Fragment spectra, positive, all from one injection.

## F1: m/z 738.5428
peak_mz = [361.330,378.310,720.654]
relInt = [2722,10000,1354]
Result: Best ion formula, uncertain: C42H77NO7P+. A better scan would help confirm this. tR 56.3 min.

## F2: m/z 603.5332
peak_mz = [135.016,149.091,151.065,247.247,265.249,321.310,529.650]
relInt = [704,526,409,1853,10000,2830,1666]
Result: Best ion formula, uncertain: C39H71O4+. Some main peaks are unassigned, so the spectrum may be mixed. tR 56.4 min.

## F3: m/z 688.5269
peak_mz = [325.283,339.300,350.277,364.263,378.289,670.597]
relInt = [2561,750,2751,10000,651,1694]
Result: Best ion formula, uncertain: C38H75NO7P+. Likely class: Glycerophospholipids. Estimated probability 0.64. tR 56.4 min.
Assigned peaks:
- 364.263 = C25H34NO+

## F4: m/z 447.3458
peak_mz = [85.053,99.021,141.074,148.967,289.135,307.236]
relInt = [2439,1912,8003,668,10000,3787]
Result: Best ion formula, uncertain: C28H47O4+. A better scan would help confirm this. Some main peaks are unassigned, so the spectrum may be mixed. tR 56.5 min.

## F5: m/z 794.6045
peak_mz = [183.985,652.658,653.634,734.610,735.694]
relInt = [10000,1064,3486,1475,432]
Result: Best ion formula, uncertain: C46H85NO7P+. Some main peaks are unassigned, so the spectrum may be mixed. tR 56.6 min.

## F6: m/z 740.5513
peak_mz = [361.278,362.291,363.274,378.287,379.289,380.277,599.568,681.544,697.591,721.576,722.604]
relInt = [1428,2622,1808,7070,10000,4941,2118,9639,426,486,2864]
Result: Best ion formula, uncertain: C40H80NNaO7P+. A better scan would help confirm this. tR 56.9 min.

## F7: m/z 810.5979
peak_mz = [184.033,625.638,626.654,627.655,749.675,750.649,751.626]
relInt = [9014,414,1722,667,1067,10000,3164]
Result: Best ion formula, uncertain: C46H85NO8P+. tR 57.2 min.

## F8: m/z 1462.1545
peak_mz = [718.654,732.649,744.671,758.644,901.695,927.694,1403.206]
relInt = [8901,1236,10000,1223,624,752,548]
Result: Composition C80H164N2NaO14P2+; not identified further. Another ion of the same compound would help confirm this. Some main peaks are unassigned, so the spectrum may be mixed. tR 57.3 min.

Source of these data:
Species: Homo sapiens
Mass spectrometer: LTQ Orbitrap Velos
Method: lipidomics, positive mode
Material: Calu-3 2B4 cells
Time: 12 hours
Treatment: MERS-CoV expressing RFP infection
Data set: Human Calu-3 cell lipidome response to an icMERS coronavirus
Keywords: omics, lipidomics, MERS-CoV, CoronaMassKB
